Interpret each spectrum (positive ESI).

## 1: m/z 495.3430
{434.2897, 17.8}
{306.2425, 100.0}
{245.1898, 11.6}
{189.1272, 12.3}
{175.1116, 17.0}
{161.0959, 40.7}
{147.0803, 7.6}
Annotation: Candidate ion formulas, none certain: C27H47N2O6+ 0.36. Elutes at 5.5 min.

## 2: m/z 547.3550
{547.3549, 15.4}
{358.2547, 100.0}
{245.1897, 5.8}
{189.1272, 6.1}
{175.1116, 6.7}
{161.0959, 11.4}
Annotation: Candidate ion formulas, none certain: C34H47N2O4+ 0.10. Elutes at 5.2 min.

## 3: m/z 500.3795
{483.3524, 11.1} C24H51O9+ (loss of NH3)
{291.2168, 5.8}
{233.1746, 19.0} C12H25O4+
{175.1328, 47.5} C9H19O3+
{157.1221, 5.4} C9H17O2+
{117.0912, 100.0} C6H13O2+
{115.0756, 19.1} C6H11O2+
{101.0965, 5.4} C6H13O+
{99.0808, 11.7} C6H11O+
Annotation: Likely PPG (8), CC(O)COC(C)COC(C)COC(C)COC(C)COC(C)COC(C)COC(C)CO (C24H50O9, [M+NH4]+). Likely class: Organooxygen compounds. Elutes at 5.6 min.
Chance of each structure for C24H50O9 [M+NH4]+: PPG (8), CC(O)COC(C)COC(C)COC(C)COC(C)COC(C)COC(C)COC(C)CO 77%; OCCCOCCCOCCCOCCCOCCCOCCCOCCCOCCCO 5%; CC(O)COC(C)COC(C)COC(C)COCC(C)OCC(C)OCC(C)OCC(C)O 4%; none of these 14%

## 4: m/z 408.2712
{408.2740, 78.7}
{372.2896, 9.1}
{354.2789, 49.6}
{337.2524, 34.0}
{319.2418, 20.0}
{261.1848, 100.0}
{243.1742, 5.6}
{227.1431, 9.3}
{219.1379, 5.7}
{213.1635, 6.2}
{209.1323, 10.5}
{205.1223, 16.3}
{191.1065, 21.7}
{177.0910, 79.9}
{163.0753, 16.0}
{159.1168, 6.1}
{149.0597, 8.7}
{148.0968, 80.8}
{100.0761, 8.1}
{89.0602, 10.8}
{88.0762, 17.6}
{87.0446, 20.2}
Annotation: Small ions: 159.1168 C12H15+, 148.0968 C6H14NO3+, 89.0602 C4H9O2+, 88.0762 C4H10NO+, 87.0446 C4H7O2+. Elutes at 5.4 min.

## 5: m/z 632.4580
{615.4311, 12.1} C30H63O12+ (loss of NH3)
{423.2932, 4.8}
{365.2533, 10.0}
{307.2116, 18.6} C15H31O6+
{249.1695, 30.9} C12H25O5+
{233.1740, 5.1} C12H25O4+
{231.1593, 11.9} C12H23O4+
{191.1277, 55.3} C9H19O4+
{175.1328, 21.8} C9H19O3+
{173.1172, 77.3} C9H17O3+
{133.0860, 100.0} C6H13O3+
{131.0706, 5.9} C6H11O3+
{117.0912, 58.7} C6H13O2+
{115.0756, 94.4} C6H11O2+
{113.0600, 37.5} C6H9O2+
{101.0965, 9.2} C6H13O+
{99.0808, 27.0} C6H11O+
{97.0652, 22.2} C6H9O+
{91.0394, 5.4} C3H7O3+
{75.0447, 53.8} C3H7O2+
Annotation: [M+NH4]+ of C30H62O12; a weak lead is CC(O)COC(C)COC(C)COC(COCC(C)OCC(C)OC(C)CO)COCC(C)OCC(C)OC(C)CO or something close to it. Elutes at 5.5 min.

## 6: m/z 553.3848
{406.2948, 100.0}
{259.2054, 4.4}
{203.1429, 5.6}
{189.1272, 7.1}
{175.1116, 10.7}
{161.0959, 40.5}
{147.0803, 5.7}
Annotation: Candidate ion formulas, none certain: C30H53N2O7+ 0.40. Elutes at 5.4 min.

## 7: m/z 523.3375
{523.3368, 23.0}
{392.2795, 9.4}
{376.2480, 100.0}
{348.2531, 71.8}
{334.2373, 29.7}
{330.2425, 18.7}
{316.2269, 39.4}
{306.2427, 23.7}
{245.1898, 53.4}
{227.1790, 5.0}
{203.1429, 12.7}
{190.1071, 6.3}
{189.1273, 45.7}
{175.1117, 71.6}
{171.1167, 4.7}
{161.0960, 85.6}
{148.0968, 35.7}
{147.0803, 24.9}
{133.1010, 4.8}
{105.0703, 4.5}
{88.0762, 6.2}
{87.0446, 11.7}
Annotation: Small ions: 148.0968 C6H14NO3+, 88.0762 C4H10NO+, 87.0446 C4H7O2+. Candidate ion formulas, none certain: C28H47N2O7+ 0.27. Elutes at 5.5 min.

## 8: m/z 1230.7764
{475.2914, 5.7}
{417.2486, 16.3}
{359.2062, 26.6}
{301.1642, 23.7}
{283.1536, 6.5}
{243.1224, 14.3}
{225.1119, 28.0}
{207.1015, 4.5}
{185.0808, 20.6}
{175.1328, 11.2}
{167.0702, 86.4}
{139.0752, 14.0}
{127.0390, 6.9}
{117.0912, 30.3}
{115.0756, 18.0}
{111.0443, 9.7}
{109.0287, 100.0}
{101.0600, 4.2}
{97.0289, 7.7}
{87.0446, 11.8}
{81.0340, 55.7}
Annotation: Small ions: 97.0289 C5H5O2+, 87.0446 C4H7O2+, 81.0340 C5H5O+. Elutes at 5.4 min.

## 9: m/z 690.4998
{673.4720, 6.2} C33H69O13+ (loss of NH3)
{423.2944, 4.1}
{365.2532, 8.4} C18H37O7+
{307.2113, 17.4} C15H31O6+
{249.1694, 28.8} C12H25O5+
{233.1742, 5.4} C12H25O4+
{231.1589, 11.4} C12H23O4+
{191.1277, 52.8} C9H19O4+
{175.1328, 26.5} C9H19O3+
{173.1172, 75.7} C9H17O3+
{133.0859, 97.3} C6H13O3+
{131.0705, 4.8} C6H11O3+
{117.0912, 77.6} C6H13O2+
{115.0756, 100.0} C6H11O2+
{113.0600, 36.0} C6H9O2+
{101.0965, 5.5} C6H13O+
{99.0808, 34.0} C6H11O+
{97.0652, 23.1} C6H9O+
{91.0395, 6.8} C3H7O3+
{75.0447, 60.1} C3H7O2+
Annotation: C33H72NO13+; most likely C33H68O13 as [M+NH4]+. No structure assigned. Elutes at 5.6 min.

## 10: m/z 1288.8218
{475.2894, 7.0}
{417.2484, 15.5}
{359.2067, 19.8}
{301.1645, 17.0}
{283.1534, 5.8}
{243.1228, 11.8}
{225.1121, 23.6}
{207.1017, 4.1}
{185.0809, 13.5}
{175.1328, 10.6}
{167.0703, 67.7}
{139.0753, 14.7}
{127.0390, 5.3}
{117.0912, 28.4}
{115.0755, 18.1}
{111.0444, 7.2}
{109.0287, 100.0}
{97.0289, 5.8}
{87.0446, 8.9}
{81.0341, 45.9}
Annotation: Small ions: 97.0289 C5H5O2+, 87.0446 C4H7O2+, 81.0341 C5H5O+. Elutes at 5.5 min.

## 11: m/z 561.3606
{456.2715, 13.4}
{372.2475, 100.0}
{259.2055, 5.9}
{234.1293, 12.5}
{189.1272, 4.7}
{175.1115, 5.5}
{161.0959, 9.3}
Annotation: No confident match or formula. Elutes at 5.6 min.

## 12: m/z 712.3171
{561.1963, 9.2}
{473.1440, 20.4}
{325.1278, 13.5} C16H21O7+
{281.1017, 25.1} C14H17O6+
{237.0755, 16.7} C12H13O5+
{193.0496, 32.9} C10H9O4+
{177.1120, 10.6} C8H17O4+
{149.0233, 100.0} C8H5O3+
{133.0859, 23.5} C6H13O3+
{89.0602, 60.0} C4H9O2+
Annotation: C34H50NO15+; most likely C34H46O15 as [M+NH4]+. No structure assigned. Elutes at 5.3 min.

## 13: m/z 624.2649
{473.1439, 35.1}
{359.2061, 5.1} C18H31O7+
{301.1646, 5.1} C15H25O6+
{281.1017, 16.3} C14H17O6+
{237.0755, 14.4} C12H13O5+
{193.0495, 20.1} C10H9O4+
{167.0702, 17.2} C9H11O3+
{149.0233, 100.0} C8H5O3+
{117.0912, 4.5} C6H13O2+
{109.0287, 17.0} C6H5O2+
{89.0602, 31.2} C4H9O2+
{81.0340, 12.7} C5H5O+
Annotation: C30H42NO13+; most likely C30H38O13 as [M+NH4]+. No structure assigned. Elutes at 5.3 min.

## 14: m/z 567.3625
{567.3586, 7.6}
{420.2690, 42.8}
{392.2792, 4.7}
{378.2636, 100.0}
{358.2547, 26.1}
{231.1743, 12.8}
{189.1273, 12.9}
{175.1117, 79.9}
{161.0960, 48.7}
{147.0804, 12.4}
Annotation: Candidate ion formulas, none certain: C30H51N2O8+ 0.18. Elutes at 5.6 min.

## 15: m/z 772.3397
{561.1953, 5.0}
{473.1433, 10.9}
{433.2069, 4.8} C20H33O10+
{325.1277, 11.5} C16H21O7+
{281.1018, 27.7} C14H17O6+
{237.0757, 19.4} C12H13O5+
{217.1069, 5.6} C10H17O5+
{193.0495, 42.9} C10H9O4+
{177.1122, 11.4} C8H17O4+
{173.0809, 4.1} C8H13O4+
{155.0700, 10.9} C8H11O3+
{149.0233, 100.0} C8H5O3+
{133.0860, 38.3} C6H13O3+
{89.0602, 86.5} C4H9O2+
Annotation: Ion formula probably C36H54NO17+. Elutes at 5.4 min.
Chance of each structure for C36H50O17 [M+NH4]+: O=C(OCCOCCOCCOCCO)c1ccccc1C(=O)OCCOCCOC(=O)c1ccccc1C(=O)OCCOCCOCCOCCO (in silico) 14%; none of these 86%

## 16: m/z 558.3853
{191.1277, 7.0} C9H19O4+
{173.1173, 19.6} C9H17O3+
{133.0859, 12.5} C6H13O3+
{117.0913, 10.3} C6H13O2+
{115.0757, 16.2} C6H11O2+
{113.0600, 8.3} C6H9O2+
{101.0601, 100.0} C5H9O2+
{99.0809, 6.8} C6H11O+
{75.0448, 5.7} C3H7O2+
Annotation: Ion formula probably C26H56NO11+. This spectrum alone may not be enough to confirm it. Elutes at 5.6 min.

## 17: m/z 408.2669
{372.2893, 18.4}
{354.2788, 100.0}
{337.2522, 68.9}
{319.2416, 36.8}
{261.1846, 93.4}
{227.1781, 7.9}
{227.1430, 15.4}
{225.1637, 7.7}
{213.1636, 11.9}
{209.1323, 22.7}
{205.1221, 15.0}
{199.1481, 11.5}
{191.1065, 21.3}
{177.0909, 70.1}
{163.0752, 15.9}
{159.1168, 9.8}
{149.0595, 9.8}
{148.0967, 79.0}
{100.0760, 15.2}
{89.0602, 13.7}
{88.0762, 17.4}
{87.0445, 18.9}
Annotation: Losses from the precursor: HCl to 372.2893. Small ions: 159.1168 C12H15+, 148.0967 C6H14NO3+, 89.0602 C4H9O2+, 88.0762 C4H10NO+, 87.0445 C4H7O2+. Elutes at 5.4 min.

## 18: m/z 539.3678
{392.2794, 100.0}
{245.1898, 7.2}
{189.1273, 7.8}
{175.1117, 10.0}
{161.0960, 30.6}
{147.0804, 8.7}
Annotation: Candidate ion formulas, none certain: C29H51N2O7+ 0.22. Elutes at 5.3 min.

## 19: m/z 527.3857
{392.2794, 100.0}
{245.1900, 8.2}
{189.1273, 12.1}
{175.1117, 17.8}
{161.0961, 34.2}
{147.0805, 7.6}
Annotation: Candidate ion formulas, none certain: C32H51N2O4+ 0.19. Elutes at 5.5 min.

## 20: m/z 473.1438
{401.3053, 6.4}
{358.2539, 5.3}
{281.1018, 36.3} C14H17O6+
{237.0756, 24.6} C12H13O5+
{193.0495, 92.9} C10H9O4+
{181.1224, 9.8} C11H17O2+
{163.1114, 4.7} C11H15O+
{149.1325, 6.0} C11H17+
{149.0233, 100.0} C8H5O3+
{133.0859, 9.3} C6H13O3+
{107.0493, 4.3} C7H7O+
{89.0602, 27.3} C4H9O2+
Annotation: Ion formula probably C24H25O10+. Possibly formed in the source. Elutes at 5.3 min.

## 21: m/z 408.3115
{392.2791, 9.1} C23H38NO4+ (loss of CH4)
{391.3416, 20.5}
{372.2899, 16.6} C24H38NO2+ (loss of 2 H2O)
{354.2791, 100.0} C24H36NO+ (loss of 3 H2O)
{337.2525, 71.9} C24H33O+ (loss of H9NO3)
{319.2419, 37.7} C24H31+ (loss of H11NO4)
{261.1848, 27.1} C17H25O2+
{227.1432, 18.6}
{213.1635, 14.0} C16H21+
{209.1325, 20.8} C16H17+
{199.1481, 10.2} C15H19+
{195.1228, 19.5}
{191.1067, 10.0} C12H15O2+
{177.0908, 25.3} C11H13O2+
{175.1117, 8.9} C12H15O+
{163.0752, 11.2} C10H11O2+
{149.0597, 12.2} C9H9O2+
{148.0968, 34.4} C6H14NO3+
{133.0859, 21.0}
{100.0761, 14.1} C5H10NO+
{89.0602, 53.4}
{87.0446, 16.9} C4H7O2+
Annotation: C24H42NO4+; most likely C24H41NO4 as [M+H]+. No structure assigned. This scan alone may not settle the call. Elutes at 5.5 min.
Chance of each structure: CC(CCC(N)=O)C1CCC2C3C(O)CC4CC(O)CCC4(C)C3CC(O)C12C as [M+H]+ 38%; CC(CCC(=O)O)C1CCC2C3C(O)CC4CC(N)CCC4(C)C3CC(O)C12C as [M+H]+ 4%; Apocholic acid, CC(CCC(=O)O)C1CCC2=C3CCC4CC(O)CCC4(C)C3CC(O)C21C as [M+NH4]+ 3%; none of these 55%

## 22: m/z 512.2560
{512.2559, 100.0} C30H39ClNO4+ precursor
{420.1928, 3.8} C23H31ClNO4+ (loss of C7H8)
{227.0830, 24.3} C12H16ClO2+
{173.0960, 3.3} C12H13O+
{135.0804, 17.6} C9H11O+
{107.0494, 2.0} C7H7O+
{102.0916, 20.3} C5H12NO+
{91.0546, 43.0} C7H7+
{89.0602, 2.1}
{84.0812, 2.2} C5H10N+
Annotation: C30H39ClNO4+; most likely C30H38ClNO4 as [M+H]+. No structure assigned. Elutes at 5.4 min.
Chance of each structure for C30H38ClNO4 [M+H]+: CCN(Cc1ccccc1)CC(O)COc1ccc(C(C)(C)c2ccc(OCC(O)CCl)cc2)cc1 (in silico) 16%; none of these 84%

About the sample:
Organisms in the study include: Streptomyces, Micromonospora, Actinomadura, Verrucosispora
Acquired on: Q Exactive
Material: bacterial culture crude extract
Method: Q Exactive, C18, positive mode
Extract: ethyl acetate
Medium: medium A1
Time: 7 days
Strain: PTE-003
Study: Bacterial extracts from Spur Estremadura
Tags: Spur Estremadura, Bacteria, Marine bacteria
